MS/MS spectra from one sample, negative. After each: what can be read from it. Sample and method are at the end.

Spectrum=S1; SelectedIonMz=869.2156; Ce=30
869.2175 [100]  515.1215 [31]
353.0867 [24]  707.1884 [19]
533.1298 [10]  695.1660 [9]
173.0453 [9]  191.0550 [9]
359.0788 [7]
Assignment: Ion C41H41O21-, likely [M-H]- of C41H42O21; structure open. Confidence 0.80. Observed at 3.6 min.
Fragment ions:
173.0453: C7H9O5-
191.0550: C7H11O6-
353.0867: C16H17O9-
359.0788: C18H15O8-
515.1215: C25H23O12-
533.1298: C25H25O13-
869.2175: C41H41O21- (precursor)

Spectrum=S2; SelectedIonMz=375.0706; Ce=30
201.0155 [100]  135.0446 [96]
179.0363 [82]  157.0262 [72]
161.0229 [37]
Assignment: Likely Chlorogenic Acid, O=C(C=Cc1ccc(O)c(O)c1)OC1CC(O)(C(=O)O)CC(O)C1O (C16H18O9, [M+Na-2H]-). Class: Cinnamic acids and derivatives. Another ion of the same compound would help confirm this. Confidence 0.80. Observed at 3.3 min.
Fragment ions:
135.0446: C8H7O2- (piece *C=Cc1ccc(O)c(O)c1)
157.0262: C8H6NaO2-
201.0155: C9H6NaO4-

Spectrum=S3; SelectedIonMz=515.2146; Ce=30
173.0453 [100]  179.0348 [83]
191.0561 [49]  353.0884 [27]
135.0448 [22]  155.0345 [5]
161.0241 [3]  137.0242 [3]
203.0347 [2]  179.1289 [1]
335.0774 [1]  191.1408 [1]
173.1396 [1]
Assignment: Formula candidates: C24H35O12- (93% of fragment height). If right, neutral C24H36O12, [M-H]-. Under C24H35O12-: fragments: 353.0884 C16H17O9-, 191.0561 C7H11O6-, 179.0348 C9H7O4-, 173.0453 C7H9O5-, 155.0345 C7H7O4-, 135.0448 C8H7O2-. The spectrum may be mixed. Observed at 3.9 min.

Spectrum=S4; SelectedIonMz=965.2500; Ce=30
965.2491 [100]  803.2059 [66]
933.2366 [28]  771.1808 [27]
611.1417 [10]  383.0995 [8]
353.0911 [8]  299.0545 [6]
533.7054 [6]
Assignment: Best ion formula, uncertain: C43H47O25-. What was isolated is the M+2 isotope of that ion. Observed at 3.6 min.

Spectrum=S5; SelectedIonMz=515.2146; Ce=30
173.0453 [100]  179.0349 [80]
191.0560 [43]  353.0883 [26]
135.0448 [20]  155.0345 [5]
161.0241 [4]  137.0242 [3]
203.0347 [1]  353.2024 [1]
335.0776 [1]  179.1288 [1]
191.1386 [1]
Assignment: Formula candidates: C24H35O12- (93% of fragment height). If right, neutral C24H36O12, [M-H]-. Under C24H35O12-: peaks explained: 353.0883 C16H17O9-, 191.0560 C7H11O6-, 179.0349 C9H7O4-, 173.0453 C7H9O5-, 155.0345 C7H7O4-, 135.0448 C8H7O2-. The spectrum may be mixed. Observed at 3.9 min.

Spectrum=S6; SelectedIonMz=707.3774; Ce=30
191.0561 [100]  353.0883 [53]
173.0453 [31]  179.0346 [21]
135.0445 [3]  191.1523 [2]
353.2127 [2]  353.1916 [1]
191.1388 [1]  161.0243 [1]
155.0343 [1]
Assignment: Formula candidates: C36H55N2O12- (100% of fragment height). The spectrum may be mixed. Observed at 3.3 min.

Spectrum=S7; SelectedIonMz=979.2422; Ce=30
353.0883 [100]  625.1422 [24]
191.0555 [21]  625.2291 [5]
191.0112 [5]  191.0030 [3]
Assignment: Best ion formula, uncertain: C43H47O26-. Confidence 0.64. Observed at 3.5 min.
Fragment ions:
191.0555: C7H11O6-
353.0883: C16H17O9-
625.1422: C27H29O17-
625.2291: C33H37O12-

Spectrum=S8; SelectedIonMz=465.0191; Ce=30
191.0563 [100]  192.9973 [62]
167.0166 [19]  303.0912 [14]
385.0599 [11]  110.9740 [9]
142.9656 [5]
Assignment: Losses from the precursor: SO3 to 385.0599. Formula candidates: C16H19O10P2S- (91% of fragment height). If right, neutral C16H20O10P2S, [M-H]-. Under C16H19O10P2S-: peaks explained: 303.0912 C13H19O6S-, 191.0563 C7H11O6-, 167.0166 C8H7O2S-, 142.9656 CH3O6S-. Observed at 3.3 min.

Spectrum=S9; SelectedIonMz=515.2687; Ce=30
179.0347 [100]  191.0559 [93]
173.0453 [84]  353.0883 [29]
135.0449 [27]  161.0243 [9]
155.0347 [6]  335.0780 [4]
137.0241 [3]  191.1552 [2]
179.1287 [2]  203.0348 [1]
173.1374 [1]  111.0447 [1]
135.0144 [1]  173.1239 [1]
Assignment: Formula candidates: C26H43O8S- (81% of fragment height); C29H39O8- (82% of fragment height). The spectrum may be mixed. Observed at 3.9 min.

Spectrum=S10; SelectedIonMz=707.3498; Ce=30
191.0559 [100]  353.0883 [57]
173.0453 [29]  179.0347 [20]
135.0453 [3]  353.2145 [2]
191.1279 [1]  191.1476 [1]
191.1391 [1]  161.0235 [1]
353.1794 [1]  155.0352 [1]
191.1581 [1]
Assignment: Formula candidates: C37H55O11S- (94% of fragment height). The spectrum may be mixed. Observed at 3.3 min.

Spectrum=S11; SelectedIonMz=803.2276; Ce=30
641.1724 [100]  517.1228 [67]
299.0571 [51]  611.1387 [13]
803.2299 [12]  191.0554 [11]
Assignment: Best ion formula, uncertain: C34H43O22-. Confidence 0.79. Observed at 3.4 min.
Fragment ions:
191.0554: C7H11O6-
299.0571: C16H11O6-
517.1228: C14H29O20-
641.1724: C28H33O17-
803.2299: C34H43O22- (precursor)

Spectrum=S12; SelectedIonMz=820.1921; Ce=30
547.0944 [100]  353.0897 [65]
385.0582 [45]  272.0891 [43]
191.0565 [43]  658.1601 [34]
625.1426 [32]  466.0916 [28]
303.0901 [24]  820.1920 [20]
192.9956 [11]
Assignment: Best ion formula, uncertain: C35H38N3O18S-. Confidence 0.61. Observed at 3.7 min.
Fragment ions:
191.0565: C7H11O6-
192.9956: C9H5O3S-
272.0891: C10H14N3O6-
303.0901: C13H19O6S-
353.0897: C13H21O9S-
820.1920: C35H38N3O18S- (precursor)

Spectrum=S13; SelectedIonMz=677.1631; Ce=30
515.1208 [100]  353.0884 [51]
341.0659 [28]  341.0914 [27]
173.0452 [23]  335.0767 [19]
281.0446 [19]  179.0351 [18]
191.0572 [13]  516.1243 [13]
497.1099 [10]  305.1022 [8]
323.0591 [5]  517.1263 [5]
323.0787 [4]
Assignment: Best ion formula, uncertain: C27H33O20-. A better scan would help confirm this. Confidence 0.71. Observed at 3.8 min.
Fragment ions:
173.0452: C7H9O5-
179.0351: C9H7O4-
281.0446: C16H9O5-
305.1022: C16H17O6-
335.0767: C16H15O8-
341.0659: C18H13O7-
353.0884: C16H17O9-
497.1099: C25H21O11-
515.1208: C25H23O12-

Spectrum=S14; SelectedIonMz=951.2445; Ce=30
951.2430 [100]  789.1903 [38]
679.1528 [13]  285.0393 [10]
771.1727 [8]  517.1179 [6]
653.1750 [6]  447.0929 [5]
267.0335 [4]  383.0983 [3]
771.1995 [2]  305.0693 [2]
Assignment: Best ion formula, uncertain: C42H47O25-. Confidence 0.62. Observed at 3.5 min.
Fragment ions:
285.0393: C15H9O6-
383.0983: C17H19O10-
447.0929: C21H19O11-
517.1179: C21H25O15-
771.1727: C36H35O19-
771.1995: C33H39O21-
951.2430: C42H47O25- (precursor)

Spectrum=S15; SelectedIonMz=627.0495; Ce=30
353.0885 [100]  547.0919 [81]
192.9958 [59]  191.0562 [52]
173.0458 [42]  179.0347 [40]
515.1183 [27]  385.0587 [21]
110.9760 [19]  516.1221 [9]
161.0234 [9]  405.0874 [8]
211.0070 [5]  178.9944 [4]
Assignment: Ion C25H23O15S2-, likely [M-H]- of C25H24O15S2; structure open. Confidence 0.81. Observed at 3.9 min.
Fragment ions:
110.9760: CH3O4S-
161.0234: C9H5O3-
179.0347: C9H7O4-
192.9958: C9H5O3S-
211.0070: C9H7O4S-
515.1183: C25H23O12-
547.0919: C25H23O12S- loss of SO3

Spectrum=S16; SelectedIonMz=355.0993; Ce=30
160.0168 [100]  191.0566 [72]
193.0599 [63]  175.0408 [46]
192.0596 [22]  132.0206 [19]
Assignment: No confident match or formula. Observed at 3.5 min.

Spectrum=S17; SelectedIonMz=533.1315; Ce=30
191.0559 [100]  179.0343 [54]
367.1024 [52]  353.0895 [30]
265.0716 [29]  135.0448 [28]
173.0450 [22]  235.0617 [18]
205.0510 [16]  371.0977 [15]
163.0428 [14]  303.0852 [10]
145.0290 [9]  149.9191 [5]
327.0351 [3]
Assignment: The ion is C25H25O13-. A better scan would help confirm this. Confidence 0.93. Observed at 3.5 min.
Fragment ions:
135.0448: C8H7O2-
145.0290: C9H5O2-
173.0450: C7H9O5-
179.0343: C9H7O4-
191.0559: C7H11O6-
205.0510: C11H9O4-
235.0617: C12H11O5-
265.0716: C13H13O6-
303.0852: C16H15O6-
367.1024: C17H19O9-
371.0977: C16H19O10-

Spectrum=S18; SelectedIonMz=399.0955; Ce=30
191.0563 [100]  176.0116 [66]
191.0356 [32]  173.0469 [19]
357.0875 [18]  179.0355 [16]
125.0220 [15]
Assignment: Best ion formula, uncertain: C17H19O11-. Confidence 0.75. Observed at 3.4 min.
Fragment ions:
179.0355: C9H7O4-
191.0356: C10H7O4-
191.0563: C7H11O6-

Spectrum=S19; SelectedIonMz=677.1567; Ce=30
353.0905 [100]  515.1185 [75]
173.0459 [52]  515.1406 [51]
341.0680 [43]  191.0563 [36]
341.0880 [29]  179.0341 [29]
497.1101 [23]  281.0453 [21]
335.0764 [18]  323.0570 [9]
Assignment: The ion is C34H29O15-. A better scan would help confirm this. Confidence 0.95. Observed at 3.9 min.
Fragment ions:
173.0459: C7H9O5-
179.0341: C9H7O4-
191.0563: C7H11O6-
281.0453: C16H9O5-
323.0570: C18H11O6-
335.0764: C16H15O8-
341.0680: C18H13O7-
341.0880: C15H17O9-
497.1101: C25H21O11-
515.1185: C25H23O12-

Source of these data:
Sample origin: Ipomoea batatas
Instrument: Shimadzu LCMS-9030
Preparation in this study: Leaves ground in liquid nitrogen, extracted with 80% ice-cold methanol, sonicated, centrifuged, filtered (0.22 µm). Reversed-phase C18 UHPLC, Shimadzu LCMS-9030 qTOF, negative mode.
Sample: strain: Bellevue; extract: 80% methanol; material: leaves; method: reversed-phase C18, negative mode, Shimadzu LCMS-9030 qTOF
Title: Metabolomic profiles of sweet potato (Ipomoea batatas) cultivars: Insights into biochemical differences
Repository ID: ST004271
